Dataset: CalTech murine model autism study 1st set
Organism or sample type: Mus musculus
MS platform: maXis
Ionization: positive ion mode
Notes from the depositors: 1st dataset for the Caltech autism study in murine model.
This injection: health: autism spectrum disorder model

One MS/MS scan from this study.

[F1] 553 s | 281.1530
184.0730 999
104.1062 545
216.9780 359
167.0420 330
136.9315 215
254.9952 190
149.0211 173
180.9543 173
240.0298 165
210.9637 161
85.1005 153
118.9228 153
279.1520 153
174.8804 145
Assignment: Low-mass fragments fit 104.1062 C5H14NO+, 85.1005 C6H13+.
